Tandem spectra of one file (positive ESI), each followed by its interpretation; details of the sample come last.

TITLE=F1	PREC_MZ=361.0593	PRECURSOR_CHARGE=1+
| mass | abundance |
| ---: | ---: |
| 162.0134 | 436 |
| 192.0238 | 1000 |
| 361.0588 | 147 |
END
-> Candidate ion formulas, none certain: C14H17O9S+ (score 0.17, explains 70%). tR 88 s.

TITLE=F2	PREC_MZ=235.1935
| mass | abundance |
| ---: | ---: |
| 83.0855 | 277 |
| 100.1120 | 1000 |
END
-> Small ions: 100.1120 C6H14N+. tR 126 s.

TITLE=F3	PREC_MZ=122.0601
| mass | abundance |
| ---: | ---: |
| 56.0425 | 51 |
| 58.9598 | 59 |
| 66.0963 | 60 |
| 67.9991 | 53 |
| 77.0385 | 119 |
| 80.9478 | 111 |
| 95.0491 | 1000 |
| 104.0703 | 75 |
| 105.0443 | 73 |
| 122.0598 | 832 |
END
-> Ion formula probably C7H8NO+. Possibly formed in the source. tR 298 s.
Peak assignments: 77.0385 C6H5+ loss of CH3NO | 95.0491 C6H7O+ loss of HCN | 122.0598 C7H8NO+ (precursor)

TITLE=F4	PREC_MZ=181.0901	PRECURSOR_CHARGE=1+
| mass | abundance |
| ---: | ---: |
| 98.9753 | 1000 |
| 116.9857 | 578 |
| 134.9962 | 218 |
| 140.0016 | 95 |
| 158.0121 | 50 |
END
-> Composition C6H14NO5+; not identified further. What was isolated is the M+1 isotope of that ion. tR 369 s.

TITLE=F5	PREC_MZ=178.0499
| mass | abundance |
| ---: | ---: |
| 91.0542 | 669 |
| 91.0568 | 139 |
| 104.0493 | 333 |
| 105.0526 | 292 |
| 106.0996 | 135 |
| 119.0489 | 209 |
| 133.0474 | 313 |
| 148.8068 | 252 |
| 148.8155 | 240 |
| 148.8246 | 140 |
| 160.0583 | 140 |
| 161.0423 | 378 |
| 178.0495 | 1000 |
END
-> Composition C9H8NO3+; not identified further. tR 111 s.

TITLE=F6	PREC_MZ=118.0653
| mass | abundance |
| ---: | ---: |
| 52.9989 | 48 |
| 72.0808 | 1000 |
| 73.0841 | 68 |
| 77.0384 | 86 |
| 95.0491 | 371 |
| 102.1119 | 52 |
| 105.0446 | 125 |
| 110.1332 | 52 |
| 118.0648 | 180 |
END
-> Ion formula probably C8H8N+. This scan alone may not settle the call. Some main peaks are unassigned, so the spectrum may be mixed. tR 166 s.

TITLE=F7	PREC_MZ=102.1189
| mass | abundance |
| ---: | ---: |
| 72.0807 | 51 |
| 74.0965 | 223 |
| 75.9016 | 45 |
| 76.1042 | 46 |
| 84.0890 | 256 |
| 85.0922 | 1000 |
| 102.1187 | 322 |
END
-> Losses from the precursor: NH3 to 85.0922. tR 124 s.

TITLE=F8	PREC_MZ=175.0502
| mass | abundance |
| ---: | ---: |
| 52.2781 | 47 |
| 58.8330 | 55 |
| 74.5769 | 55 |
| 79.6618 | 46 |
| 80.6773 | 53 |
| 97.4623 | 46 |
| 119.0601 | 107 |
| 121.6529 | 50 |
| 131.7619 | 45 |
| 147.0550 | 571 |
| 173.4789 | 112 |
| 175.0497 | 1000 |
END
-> C9H7N2O2+; most likely C9H6N2O2 as [M+H]+. No structure assigned. tR 122 s.
Peak assignments: 119.0601 C7H7N2+ loss of C2O2 | 147.0550 C8H7N2O+ loss of CO | 175.0497 C9H7N2O2+ (precursor)
Structure candidates for C9H6N2O2 [M+H]+, most likely first: Toluene diisocyanate, Cc1ccc(N=C=O)cc1N=C=O 0.28 | 5-[(E)-(5-oxopyrrol-2-ylidene)methyl]pyrrol-2-one, O=C1C=CC(C=C2C=CC(=O)N2)=N1 0.04 | 6-methylquinoxaline-5,8-dione, CC1=CC(=O)c2nccnc2C1=O 0.03 | other 0.65

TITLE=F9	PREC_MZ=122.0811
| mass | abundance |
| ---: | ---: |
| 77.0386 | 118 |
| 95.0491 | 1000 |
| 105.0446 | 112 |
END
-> Ion formula probably C4H12NO3+. Some main peaks are unassigned, so the spectrum may be mixed. tR 261 s.

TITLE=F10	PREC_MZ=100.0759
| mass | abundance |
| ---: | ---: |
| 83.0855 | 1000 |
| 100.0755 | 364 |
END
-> Ion formula probably C5H10NO+. Some main peaks are unassigned, so the spectrum may be mixed. tR 149 s.

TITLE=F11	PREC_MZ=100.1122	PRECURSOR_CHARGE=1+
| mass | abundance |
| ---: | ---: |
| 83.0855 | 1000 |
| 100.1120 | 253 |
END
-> Composition C6H14N+; not identified further. This scan alone may not settle the call. tR 152 s.
Peak assignments: 83.0855 C6H11+ loss of NH3 | 100.1120 C6H14N+ (precursor)

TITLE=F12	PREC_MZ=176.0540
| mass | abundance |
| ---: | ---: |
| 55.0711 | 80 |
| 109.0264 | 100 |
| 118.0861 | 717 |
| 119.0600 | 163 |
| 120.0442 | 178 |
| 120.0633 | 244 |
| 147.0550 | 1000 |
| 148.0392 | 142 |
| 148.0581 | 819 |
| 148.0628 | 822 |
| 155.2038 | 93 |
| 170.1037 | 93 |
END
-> Composition C9H7N2O2+; not identified further. What was isolated is the M+1 isotope of that ion. tR 47 s.

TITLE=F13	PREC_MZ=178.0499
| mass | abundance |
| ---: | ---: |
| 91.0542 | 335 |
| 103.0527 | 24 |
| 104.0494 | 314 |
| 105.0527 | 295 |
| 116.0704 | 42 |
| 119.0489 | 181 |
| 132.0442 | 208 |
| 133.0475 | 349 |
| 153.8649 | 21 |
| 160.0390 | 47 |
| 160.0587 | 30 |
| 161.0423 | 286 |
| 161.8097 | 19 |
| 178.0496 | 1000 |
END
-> Composition C9H8NO3+; not identified further. tR 40 s.
Peak assignments: 91.0542 C7H7+ loss of C2HNO3 | 104.0494 C7H6N+ loss of C2H2O3 | 119.0489 C8H7O+ loss of CHNO2 | 132.0442 C8H6NO+ loss of CH2O2 | 160.0390 C9H6NO2+ loss of H2O | 178.0496 C9H8NO3+ (precursor)

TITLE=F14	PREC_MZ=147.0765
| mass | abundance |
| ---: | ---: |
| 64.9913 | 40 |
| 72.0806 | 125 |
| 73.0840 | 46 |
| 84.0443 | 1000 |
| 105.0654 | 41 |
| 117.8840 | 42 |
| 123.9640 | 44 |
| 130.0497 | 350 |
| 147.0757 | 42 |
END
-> Likely Glutamine, NC(=O)CCC(N)C(=O)O (C5H10N2O3, [M+H]+). Class: Carboxylic acids and derivatives. tR 387 s.
Peak assignments: 72.0806 C4H10N+ loss of CHNO3 | 84.0443 C4H6NO+ loss of CH5NO2 | 105.0654 C3H9N2O2+ loss of C2H2O | 130.0497 C5H8NO3+ loss of NH3 | 147.0757 C5H11N2O3+ (precursor)
Structure candidates for C5H10N2O3 [M+H]+, most likely first: Glutamine, NC(=O)CCC(N)C(=O)O 0.90 | other 0.10

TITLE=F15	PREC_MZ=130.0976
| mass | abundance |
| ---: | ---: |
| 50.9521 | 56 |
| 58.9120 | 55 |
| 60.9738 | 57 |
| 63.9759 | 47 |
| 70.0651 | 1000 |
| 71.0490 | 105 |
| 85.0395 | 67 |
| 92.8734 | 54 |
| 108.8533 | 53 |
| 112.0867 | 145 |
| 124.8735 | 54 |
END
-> C5H12N3O+; most likely C5H11N3O as [M+H]+. No structure assigned. tR 290 s.
Peak assignments: 70.0651 C4H8N+ loss of CH4N2O | 71.0490 C4H7O+ loss of CH5N3 | 85.0395 C3H5N2O+ loss of C2H7N | 112.0867 C5H10N3+ loss of H2O
Structure candidates for C5H11N3O [M+H]+, most likely first: 4-guanidinobutanal, N=C(N)NCCCC=O 0.24 | 2-hydroxypyrrolidine-1-carboximidamide, N=C(N)N1CCCC1O 0.15 | other 0.61

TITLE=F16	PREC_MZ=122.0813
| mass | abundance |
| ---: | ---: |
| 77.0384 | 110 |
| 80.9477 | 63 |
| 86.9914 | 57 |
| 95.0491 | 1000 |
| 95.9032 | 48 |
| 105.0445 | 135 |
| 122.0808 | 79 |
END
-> Ion formula probably C4H12NO3+. Some main peaks are unassigned, so the spectrum may be mixed. tR 297 s.

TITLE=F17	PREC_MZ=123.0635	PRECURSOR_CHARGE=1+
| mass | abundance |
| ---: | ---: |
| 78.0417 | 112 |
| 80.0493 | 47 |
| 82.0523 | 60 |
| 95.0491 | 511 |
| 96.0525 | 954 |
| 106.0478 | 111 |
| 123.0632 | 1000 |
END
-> Composition C7H8NO+; not identified further. What was isolated is the M+1 isotope of that ion. tR 246 s.

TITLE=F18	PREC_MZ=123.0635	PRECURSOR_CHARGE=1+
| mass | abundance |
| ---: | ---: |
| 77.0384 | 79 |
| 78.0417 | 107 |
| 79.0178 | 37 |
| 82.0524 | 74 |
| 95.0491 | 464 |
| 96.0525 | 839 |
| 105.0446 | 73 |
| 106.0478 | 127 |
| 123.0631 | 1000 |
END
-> Composition C7H8NO+; not identified further. What was isolated is the M+1 isotope of that ion. tR 162 s.

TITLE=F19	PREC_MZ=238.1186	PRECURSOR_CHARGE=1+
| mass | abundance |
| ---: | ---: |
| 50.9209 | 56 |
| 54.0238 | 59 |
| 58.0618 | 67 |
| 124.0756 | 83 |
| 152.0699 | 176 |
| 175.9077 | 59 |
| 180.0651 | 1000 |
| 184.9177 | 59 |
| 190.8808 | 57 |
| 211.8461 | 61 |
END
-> Small ions: 124.0756 C7H10NO+. Candidate ion formulas, none certain: C11H16N3O3+ (score 0.50, explains 50%). tR 55 s.

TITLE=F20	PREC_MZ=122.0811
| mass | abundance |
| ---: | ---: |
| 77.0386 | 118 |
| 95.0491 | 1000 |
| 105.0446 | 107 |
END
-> Ion formula probably C4H12NO3+. Some main peaks are unassigned, so the spectrum may be mixed. tR 222 s.

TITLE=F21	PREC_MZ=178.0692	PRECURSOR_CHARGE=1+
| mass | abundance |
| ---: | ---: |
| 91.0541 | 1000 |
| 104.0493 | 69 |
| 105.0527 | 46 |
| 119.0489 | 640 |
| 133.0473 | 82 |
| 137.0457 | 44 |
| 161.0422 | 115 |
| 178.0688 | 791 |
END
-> C9H9N2O2+; most likely C9H8N2O2 as [M+H]+. No structure assigned. What was isolated is the M+1 isotope of that ion. tR 112 s.

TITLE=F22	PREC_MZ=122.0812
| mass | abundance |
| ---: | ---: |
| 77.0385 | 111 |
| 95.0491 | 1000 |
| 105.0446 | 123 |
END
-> Ion formula probably C4H12NO3+. Some main peaks are unassigned, so the spectrum may be mixed. tR 58 s.

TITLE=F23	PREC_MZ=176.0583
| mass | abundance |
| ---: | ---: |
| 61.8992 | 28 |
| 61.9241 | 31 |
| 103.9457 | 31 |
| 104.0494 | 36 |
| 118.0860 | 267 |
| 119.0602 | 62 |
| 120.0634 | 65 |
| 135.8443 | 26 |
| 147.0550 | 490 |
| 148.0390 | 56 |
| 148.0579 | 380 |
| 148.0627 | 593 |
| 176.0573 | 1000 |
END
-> Losses from the precursor: CO to 148.0627. Small ions: 119.0602 C7H7N2+, 104.0494 C7H6N+. tR 44 s.

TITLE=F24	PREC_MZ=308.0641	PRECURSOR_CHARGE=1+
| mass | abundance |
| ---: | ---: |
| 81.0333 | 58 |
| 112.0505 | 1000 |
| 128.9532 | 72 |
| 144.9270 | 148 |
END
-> Small ions: 112.0505 C4H6N3O+, 81.0333 C5H5O+. Candidate ion formulas, none certain: C14H9F3N3O2+ (score 0.21, explains 55%). tR 418 s.

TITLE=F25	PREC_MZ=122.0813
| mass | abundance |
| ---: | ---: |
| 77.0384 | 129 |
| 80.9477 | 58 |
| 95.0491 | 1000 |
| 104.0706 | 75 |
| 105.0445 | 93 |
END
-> Ion formula probably C4H12NO3+. Some main peaks are unassigned, so the spectrum may be mixed. tR 145 s.

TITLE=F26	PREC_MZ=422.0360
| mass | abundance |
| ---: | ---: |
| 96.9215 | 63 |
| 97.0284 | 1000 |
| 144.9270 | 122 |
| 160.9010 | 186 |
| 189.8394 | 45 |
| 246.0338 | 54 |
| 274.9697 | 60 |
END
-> Ion formula probably C9H18N3O12P2+. tR 460 s.
Peak assignments: 97.0284 C5H5O2+ | 274.9697 C7H4N2O8P+ loss of C2H14NO4P
Structure candidates for C9H14N2O12P2 [M+NH4]+, most likely first: Uridine 5'-diphosphate, O=c1ccn(C2OC(COP(=O)(O)OP(=O)(O)O)C(O)C2O)c(=O)[nH]1 0.21 | other 0.79

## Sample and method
Instrument: Thermo Fusion
This injection: material: metabolite standards; method: positive ion mode; run type: standard
Data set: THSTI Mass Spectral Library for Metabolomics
